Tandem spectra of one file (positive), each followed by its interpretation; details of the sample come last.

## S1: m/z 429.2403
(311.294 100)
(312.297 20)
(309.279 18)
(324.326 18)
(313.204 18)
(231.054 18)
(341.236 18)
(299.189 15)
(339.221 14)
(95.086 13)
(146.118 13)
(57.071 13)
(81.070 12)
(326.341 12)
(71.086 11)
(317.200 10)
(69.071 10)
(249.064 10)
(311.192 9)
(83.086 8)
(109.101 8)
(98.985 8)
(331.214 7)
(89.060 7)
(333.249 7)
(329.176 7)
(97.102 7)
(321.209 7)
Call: Low-mass fragments fit 109.101 C8H13+, 97.102 C7H13+, 95.086 C7H11+, 89.060 C4H9O2+, 83.086 C6H11+, 81.070 C6H9+, 71.086 C5H11+, 69.071 C5H9+, 57.071 C4H9+. No formula scored well. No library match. Elutes at 28.3 min.

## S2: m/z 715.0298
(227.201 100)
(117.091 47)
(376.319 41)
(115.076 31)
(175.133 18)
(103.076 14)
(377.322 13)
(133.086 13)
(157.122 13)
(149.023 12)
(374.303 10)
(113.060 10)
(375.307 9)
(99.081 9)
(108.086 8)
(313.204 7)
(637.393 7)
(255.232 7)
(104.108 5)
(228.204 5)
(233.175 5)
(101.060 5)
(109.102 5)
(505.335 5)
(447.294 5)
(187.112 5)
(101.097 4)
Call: Low-mass fragments fit 133.086 C6H13O3+, 117.091 C6H13O2+, 115.076 C6H11O2+, 113.060 C6H9O2+, 104.108 C5H14NO+, 103.076 C5H11O2+, 99.081 C6H11O+. No formula scored well. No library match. Elutes at 28.3 min.

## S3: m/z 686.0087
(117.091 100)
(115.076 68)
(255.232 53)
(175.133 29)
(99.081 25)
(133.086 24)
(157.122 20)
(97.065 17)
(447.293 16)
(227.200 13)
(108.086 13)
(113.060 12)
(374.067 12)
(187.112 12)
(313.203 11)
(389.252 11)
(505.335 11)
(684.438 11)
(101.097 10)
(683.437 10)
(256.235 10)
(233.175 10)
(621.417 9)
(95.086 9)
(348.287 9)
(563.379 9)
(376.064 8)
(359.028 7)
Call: Low-mass fragments fit 133.086 C6H13O3+, 117.091 C6H13O2+, 115.076 C6H11O2+, 113.060 C6H9O2+, 101.097 C6H13O+, 99.081 C6H11O+, 97.065 C6H9O+, 95.086 C7H11+. No formula scored well. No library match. Elutes at 28.3 min.

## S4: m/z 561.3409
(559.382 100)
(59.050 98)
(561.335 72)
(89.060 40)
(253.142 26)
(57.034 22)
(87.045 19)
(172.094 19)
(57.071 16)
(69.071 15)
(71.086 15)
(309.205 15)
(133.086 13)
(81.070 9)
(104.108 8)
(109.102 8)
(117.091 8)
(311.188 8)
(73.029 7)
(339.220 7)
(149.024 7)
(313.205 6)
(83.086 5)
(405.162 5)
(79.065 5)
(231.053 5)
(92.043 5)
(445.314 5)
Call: Low-mass fragments fit 117.091 C6H13O2+, 109.102 C8H13+, 104.108 C5H14NO+, 89.060 C4H9O2+, 87.045 C4H7O2+, 83.086 C6H11+, 81.070 C6H9+, 73.029 C3H5O2+, 71.086 C5H11+, 69.071 C5H9+, 59.050 C3H7O+, 57.034 C3H5O+. No formula scored well. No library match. Elutes at 28.4 min.

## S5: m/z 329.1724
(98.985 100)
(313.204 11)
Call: No formula scored well. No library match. Elutes at 28.3 min.

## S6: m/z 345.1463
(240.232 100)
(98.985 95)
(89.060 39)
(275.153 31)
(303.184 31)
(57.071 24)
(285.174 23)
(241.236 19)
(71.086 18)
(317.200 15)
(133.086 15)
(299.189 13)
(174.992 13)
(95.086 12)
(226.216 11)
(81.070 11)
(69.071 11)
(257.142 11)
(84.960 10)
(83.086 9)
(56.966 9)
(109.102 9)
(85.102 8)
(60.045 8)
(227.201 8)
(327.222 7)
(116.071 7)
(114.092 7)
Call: Low-mass fragments fit 116.071 C5H10NO2+, 114.092 C6H12NO+, 109.102 C8H13+, 95.086 C7H11+, 89.060 C4H9O2+, 85.102 C6H13+, 83.086 C6H11+, 81.070 C6H9+, 71.086 C5H11+, 69.071 C5H9+, 60.045 C2H6NO+. No formula scored well. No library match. Elutes at 28.4 min.

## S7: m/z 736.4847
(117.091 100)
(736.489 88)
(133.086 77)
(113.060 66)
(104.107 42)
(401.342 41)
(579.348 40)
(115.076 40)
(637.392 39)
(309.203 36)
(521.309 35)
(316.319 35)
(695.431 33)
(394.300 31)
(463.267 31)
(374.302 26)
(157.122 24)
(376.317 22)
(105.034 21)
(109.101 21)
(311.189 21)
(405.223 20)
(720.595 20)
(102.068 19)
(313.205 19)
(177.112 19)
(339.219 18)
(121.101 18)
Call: Low-mass fragments fit 121.101 C9H13+, 117.091 C6H13O2+, 115.076 C6H11O2+, 113.060 C6H9O2+, 109.101 C8H13+, 104.107 C5H14NO+. No formula scored well. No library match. Elutes at 28.3 min.

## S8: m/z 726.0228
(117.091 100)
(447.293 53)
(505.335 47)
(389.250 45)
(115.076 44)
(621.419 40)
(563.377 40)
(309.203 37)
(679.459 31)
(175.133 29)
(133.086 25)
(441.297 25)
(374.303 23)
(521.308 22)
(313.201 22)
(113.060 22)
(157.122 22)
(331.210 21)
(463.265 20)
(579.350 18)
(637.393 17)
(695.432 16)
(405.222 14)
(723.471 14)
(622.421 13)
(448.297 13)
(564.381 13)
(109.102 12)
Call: Low-mass fragments fit 133.086 C6H13O3+, 117.091 C6H13O2+, 115.076 C6H11O2+, 113.060 C6H9O2+, 109.102 C8H13+. No formula scored well. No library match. Elutes at 28.3 min.

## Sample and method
Sample origin: Theonella swinhoei
Instrument: Q Exactive
Preparation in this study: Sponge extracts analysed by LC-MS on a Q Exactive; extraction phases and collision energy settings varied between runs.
Data set: Theonella swinhoei (white chemotype)
Accession: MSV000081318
